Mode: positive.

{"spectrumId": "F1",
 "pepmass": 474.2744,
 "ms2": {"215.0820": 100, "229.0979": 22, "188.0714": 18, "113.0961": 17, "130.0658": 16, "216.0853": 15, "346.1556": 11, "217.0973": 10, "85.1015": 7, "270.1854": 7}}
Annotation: Fragments with one fitting formula: 130.0658 C9H8N+, 113.0961 C7H13O+, 85.1015 C6H13+. Formula candidates: C29H36N3O3+ 0.45. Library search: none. Retention 1050 s.

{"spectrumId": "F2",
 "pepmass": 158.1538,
 "ms2": {"102.0914": [100, "C5H12NO+ loss of C4H8"], "130.0652": 33, "158.1543": [26, "C9H20NO+ precursor"], "87.0620": 13, "57.0698": [10, "C4H9+ loss of C5H11NO"], "118.0651": 9, "59.0308": 8, "105.0725": 6, "90.9488": 5, "84.9603": 5}}
Annotation: Tentative composition C9H20NO+. (p = 0.89). Retention 1051 s.

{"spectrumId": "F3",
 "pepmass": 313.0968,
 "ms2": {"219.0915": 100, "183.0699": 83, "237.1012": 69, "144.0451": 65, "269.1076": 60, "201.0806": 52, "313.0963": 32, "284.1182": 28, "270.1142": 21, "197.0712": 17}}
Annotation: Likely metal adduct ion. (p = 0.54). Retention 1056 s.

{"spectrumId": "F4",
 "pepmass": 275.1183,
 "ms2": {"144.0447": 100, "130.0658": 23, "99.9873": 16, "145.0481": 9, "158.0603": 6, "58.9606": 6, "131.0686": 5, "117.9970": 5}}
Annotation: Fragments with one fitting formula: 130.0658 C9H8N+. Formula candidates: C18H15N2O+ 0.30. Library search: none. Retention 1057 s.

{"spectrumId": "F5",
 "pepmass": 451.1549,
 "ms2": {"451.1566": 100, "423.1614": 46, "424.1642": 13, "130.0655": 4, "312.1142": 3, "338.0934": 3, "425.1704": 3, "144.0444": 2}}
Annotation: Mass differences fit CO to 423.1614. Fragments with one fitting formula: 130.0655 C9H8N+. Formula: undetermined. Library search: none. Retention 1064 s.

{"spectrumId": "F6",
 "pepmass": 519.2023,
 "ms2": {"343.1328": [100, "C23H19O3+ loss of C8H8N4O"], "283.1230": [75, "C20H15N2+"], "271.1240": [57, "C19H15N2+"], "174.0555": [53, "C10H8NO2+"], "188.0712": [51, "C11H10NO2+"], "144.0449": [50, "C9H6NO+"], "130.0658": [50, "C9H8N+"], "298.1334": [47, "C20H16N3+"], "144.0810": [46, "C10H10N+"], "501.1936": [43, "C31H25N4O3+ loss of H2O"]}}
Annotation: C31H27N4O4+; most likely C31H26N4O4 as [M+H]+. No structure assigned. (p = 0.76). Retention 1068 s.

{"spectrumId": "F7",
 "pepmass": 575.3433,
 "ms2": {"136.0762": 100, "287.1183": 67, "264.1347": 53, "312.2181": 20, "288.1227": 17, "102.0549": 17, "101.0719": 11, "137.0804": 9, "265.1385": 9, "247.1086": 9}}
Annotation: Fragments with one fitting formula: 136.0762 C8H10NO+, 102.0549 C4H8NO2+. Formula: undetermined. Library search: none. Retention 1070 s.

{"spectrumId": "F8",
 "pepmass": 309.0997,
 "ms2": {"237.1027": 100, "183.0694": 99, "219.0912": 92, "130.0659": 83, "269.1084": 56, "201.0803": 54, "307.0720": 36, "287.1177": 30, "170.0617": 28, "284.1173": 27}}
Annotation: Composition C19H14N2NaO+; not identified further. Another ion of the same compound would help confirm this. Retention 1073 s.

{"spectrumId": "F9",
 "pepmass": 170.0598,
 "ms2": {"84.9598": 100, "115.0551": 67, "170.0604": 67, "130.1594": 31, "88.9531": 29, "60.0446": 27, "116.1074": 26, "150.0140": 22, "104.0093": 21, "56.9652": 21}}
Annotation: Fragments with one fitting formula: 115.0551 C9H7+, 60.0446 C2H6NO+. Formula: undetermined. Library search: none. Retention 1074 s.

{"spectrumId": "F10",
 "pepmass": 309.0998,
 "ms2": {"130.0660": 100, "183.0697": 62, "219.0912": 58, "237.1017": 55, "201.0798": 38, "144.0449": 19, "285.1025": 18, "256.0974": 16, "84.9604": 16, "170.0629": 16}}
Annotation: Composition C19H14N2NaO+; not identified further. Another ion of the same compound would help confirm this. Retention 1075 s.

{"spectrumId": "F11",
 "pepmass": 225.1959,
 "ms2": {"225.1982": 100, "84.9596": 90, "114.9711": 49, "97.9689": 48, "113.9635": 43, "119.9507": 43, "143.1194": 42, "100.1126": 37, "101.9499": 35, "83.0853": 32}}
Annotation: Fragments with one fitting formula: 100.1126 C6H14N+, 83.0853 C6H11+. Formula: undetermined. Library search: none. Retention 1078 s.

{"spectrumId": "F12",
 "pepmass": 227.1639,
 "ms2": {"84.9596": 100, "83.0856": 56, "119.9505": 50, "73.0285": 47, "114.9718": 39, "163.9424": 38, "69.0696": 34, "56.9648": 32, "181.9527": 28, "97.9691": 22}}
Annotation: Tentative composition C13H23O3+. This scan alone may not settle the call. Some main peaks are unassigned, so the spectrum may be mixed. Retention 1082 s.

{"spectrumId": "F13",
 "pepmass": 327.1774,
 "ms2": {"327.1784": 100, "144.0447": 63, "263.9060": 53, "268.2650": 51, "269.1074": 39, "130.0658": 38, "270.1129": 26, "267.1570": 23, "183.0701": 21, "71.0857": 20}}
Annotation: Mass differences fit C2H4O2 to 267.1570. Fragments with one fitting formula: 71.0857 C5H11+. Formula: undetermined. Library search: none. Retention 1084 s.

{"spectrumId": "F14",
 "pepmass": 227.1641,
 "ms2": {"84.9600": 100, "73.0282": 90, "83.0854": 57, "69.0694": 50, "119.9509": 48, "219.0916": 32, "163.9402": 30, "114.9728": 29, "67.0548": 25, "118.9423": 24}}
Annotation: Tentative composition C13H23O3+. Some main peaks are unassigned, so the spectrum may be mixed. Retention 1084 s.

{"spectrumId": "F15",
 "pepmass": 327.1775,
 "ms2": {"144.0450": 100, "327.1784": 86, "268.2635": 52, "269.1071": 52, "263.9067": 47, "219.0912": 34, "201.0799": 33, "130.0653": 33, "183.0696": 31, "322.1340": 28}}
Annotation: Fragments with one fitting formula: 130.0653 C9H8N+. Formula: undetermined. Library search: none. Retention 1085 s.

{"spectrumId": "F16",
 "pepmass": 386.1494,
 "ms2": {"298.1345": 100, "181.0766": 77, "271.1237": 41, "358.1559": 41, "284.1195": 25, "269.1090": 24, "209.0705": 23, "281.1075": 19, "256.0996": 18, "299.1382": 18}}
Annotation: Probably not a sample metabolite as such: calcium adduct ion, CaC17H27N2O4Na+. (p = 0.67). Retention 1085 s.

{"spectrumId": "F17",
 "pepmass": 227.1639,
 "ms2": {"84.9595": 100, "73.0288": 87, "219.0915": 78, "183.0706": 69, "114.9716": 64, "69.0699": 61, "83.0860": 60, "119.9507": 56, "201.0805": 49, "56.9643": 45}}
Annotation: Tentative composition C13H23O3+. This scan alone may not settle the call. Some main peaks are unassigned, so the spectrum may be mixed. Retention 1085 s.

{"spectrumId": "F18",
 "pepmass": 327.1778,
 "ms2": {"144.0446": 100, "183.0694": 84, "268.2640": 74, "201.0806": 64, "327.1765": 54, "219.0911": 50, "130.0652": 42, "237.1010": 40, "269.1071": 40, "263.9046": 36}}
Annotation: Fragments with one fitting formula: 130.0652 C9H8N+. Formula: undetermined. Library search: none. Retention 1087 s.

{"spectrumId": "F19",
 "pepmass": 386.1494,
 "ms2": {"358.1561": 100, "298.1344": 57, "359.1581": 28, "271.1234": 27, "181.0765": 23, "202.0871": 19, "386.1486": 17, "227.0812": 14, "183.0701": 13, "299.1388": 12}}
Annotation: Probably not a sample metabolite as such: calcium adduct ion, CaC17H27N2O4Na+. (p = 0.67). Retention 1088 s.

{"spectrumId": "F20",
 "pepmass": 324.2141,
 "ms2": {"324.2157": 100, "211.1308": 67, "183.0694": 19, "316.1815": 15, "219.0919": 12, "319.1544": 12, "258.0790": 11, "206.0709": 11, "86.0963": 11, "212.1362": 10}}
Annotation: Composition C16H31NNaO4+; not identified further. This scan alone may not settle the call. Retention 1091 s.

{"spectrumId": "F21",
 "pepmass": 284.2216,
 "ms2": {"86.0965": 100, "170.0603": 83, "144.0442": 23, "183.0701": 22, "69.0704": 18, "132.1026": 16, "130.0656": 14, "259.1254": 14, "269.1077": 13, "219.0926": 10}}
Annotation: Composition C16H30NO3+; not identified further. This scan alone may not settle the call. Retention 1092 s.

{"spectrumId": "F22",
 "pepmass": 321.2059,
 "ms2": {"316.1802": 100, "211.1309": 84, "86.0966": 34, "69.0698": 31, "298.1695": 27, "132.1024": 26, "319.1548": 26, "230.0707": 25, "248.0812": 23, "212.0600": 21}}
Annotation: Fragments with one fitting formula: 132.1024 C6H14NO2+, 86.0966 C5H12N+, 69.0698 C5H9+. Formula: undetermined. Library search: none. Retention 1099 s.

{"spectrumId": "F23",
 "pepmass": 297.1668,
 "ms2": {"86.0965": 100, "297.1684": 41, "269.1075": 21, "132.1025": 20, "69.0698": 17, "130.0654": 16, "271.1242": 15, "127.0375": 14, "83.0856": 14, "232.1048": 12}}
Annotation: Fragments with one fitting formula: 132.1025 C6H14NO2+, 86.0965 C5H12N+, 83.0856 C6H11+, 69.0698 C5H9+. Formula: undetermined. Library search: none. Retention 1099 s.

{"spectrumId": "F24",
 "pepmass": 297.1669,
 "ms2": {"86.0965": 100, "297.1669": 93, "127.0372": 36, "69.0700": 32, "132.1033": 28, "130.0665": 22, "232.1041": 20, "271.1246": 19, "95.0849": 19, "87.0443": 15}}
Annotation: Fragments with one fitting formula: 87.0443 C4H7O2+, 86.0965 C5H12N+, 69.0700 C5H9+. Formula: undetermined. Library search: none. Retention 1100 s.

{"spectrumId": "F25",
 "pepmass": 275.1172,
 "ms2": {"158.0604": [100, "C10H8NO+ loss of C8H7N"], "87.0443": 77, "130.0654": [56, "C9H8N+ loss of C9H7NO"], "69.0700": 26, "135.1172": 20, "97.0651": [12, "C6H9O+ loss of C12H6N2"], "153.1276": 10, "83.0858": 9, "159.0632": 9, "95.0856": 7}}
Annotation: C18H15N2O+; most likely C18H14N2O as [M+H]+. No structure assigned. This scan alone may not settle the call. (p = 0.75). Retention 1100 s.

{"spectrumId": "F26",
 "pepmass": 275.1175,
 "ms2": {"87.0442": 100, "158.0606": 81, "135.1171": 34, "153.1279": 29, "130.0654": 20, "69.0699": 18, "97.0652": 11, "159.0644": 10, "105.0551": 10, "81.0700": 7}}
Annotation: Fragments with one fitting formula: 153.1279 C10H17O+, 135.1171 C10H15+, 130.0654 C9H8N+, 105.0551 C4H9O3+, 97.0652 C6H9O+, 87.0442 C4H7O2+, 81.0700 C6H9+, 69.0699 C5H9+. Formula: undetermined. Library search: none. Retention 1102 s.

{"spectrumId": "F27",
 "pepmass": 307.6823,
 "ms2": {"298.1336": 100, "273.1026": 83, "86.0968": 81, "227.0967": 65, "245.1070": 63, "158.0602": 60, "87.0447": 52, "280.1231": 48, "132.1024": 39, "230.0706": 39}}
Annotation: Fragments with one fitting formula: 87.0447 C4H7O2+, 86.0968 C5H12N+. Formula: undetermined. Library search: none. Retention 1102 s.

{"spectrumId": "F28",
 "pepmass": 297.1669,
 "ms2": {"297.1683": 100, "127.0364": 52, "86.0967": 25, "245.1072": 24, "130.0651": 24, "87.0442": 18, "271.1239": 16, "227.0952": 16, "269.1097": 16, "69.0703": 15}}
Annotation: Fragments with one fitting formula: 130.0651 C9H8N+, 87.0442 C4H7O2+, 86.0967 C5H12N+, 69.0703 C5H9+. Formula: undetermined. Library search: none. Retention 1103 s.

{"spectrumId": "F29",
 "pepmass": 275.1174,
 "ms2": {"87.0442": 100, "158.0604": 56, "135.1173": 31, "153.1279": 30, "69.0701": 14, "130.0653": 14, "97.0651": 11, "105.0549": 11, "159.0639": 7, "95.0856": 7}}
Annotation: Fragments with one fitting formula: 153.1279 C10H17O+, 135.1173 C10H15+, 130.0653 C9H8N+, 105.0549 C4H9O3+, 97.0651 C6H9O+, 95.0856 C7H11+, 87.0442 C4H7O2+, 69.0701 C5H9+. Formula: undetermined. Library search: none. Retention 1104 s.

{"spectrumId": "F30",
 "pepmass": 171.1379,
 "ms2": {"69.0699": [100, "C5H9+ loss of C5H10O2"], "104.0096": 41, "88.0135": 37, "84.9601": 29, "107.0862": [24, "C8H11+ loss of C2H8O2"], "93.0697": [24, "C7H9+ loss of C3H10O2"], "83.0855": [23, "C6H11+ loss of C4H8O2"], "81.0706": [23, "C6H9+ loss of C4H10O2"], "95.0853": [21, "C7H11+ loss of C3H8O2"], "73.0278": [16, "C3H5O2+ loss of C7H14"]}}
Annotation: C10H19O2+; most likely C10H18O2 as [M+H]+. No structure assigned. (p = 0.72). Retention 1104 s.
Possible structures for C10H18O2 [M+H]+ (probability): delta-Decalactone, CCCCCC1CCCC(=O)O1 10%; C=CC1(C)CCC(C(C)(C)O)O1 4%; 3-pentyloxan-2-one, CCCCCC1CCCOC1=O 3%; none of these 83%

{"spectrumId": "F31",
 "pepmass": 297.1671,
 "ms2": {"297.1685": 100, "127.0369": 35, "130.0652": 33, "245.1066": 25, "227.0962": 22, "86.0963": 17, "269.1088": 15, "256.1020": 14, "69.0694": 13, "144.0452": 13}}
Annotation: Fragments with one fitting formula: 130.0652 C9H8N+, 86.0963 C5H12N+, 69.0694 C5H9+. Formula: undetermined. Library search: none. Retention 1105 s.

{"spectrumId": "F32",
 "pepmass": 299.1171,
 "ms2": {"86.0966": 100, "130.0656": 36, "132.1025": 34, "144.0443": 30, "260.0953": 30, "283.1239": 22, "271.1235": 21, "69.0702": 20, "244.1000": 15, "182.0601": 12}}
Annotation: Mass differences fit CO to 271.1235. Fragments with one fitting formula: 132.1025 C6H14NO2+, 130.0656 C9H8N+, 86.0966 C5H12N+, 69.0702 C5H9+. Formula: undetermined. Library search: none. Retention 1110 s.

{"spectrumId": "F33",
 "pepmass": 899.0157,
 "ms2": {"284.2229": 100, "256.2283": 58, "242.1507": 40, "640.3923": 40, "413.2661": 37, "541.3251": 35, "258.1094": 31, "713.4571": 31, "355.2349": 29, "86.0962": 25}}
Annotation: Fragments with one fitting formula: 86.0962 C5H12N+. Formula: undetermined. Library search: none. Retention 1111 s.

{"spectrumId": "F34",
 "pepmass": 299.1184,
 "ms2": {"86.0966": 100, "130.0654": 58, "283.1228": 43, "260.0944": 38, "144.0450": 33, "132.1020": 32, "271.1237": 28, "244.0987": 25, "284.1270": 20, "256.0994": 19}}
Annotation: Mass differences fit CO to 271.1237. Fragments with one fitting formula: 132.1020 C6H14NO2+, 130.0654 C9H8N+, 86.0966 C5H12N+. Formula candidates: C20H15N2O+ 0.11. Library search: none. Retention 1111 s.

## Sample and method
Organism or sample type: Pseudomonas putida
Instrument: maXis
Study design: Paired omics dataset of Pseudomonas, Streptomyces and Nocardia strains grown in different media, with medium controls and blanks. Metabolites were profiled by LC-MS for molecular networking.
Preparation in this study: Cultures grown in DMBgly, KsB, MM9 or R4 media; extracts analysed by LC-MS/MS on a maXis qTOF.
Strain: BW11M1
Medium: DMBgly
Study: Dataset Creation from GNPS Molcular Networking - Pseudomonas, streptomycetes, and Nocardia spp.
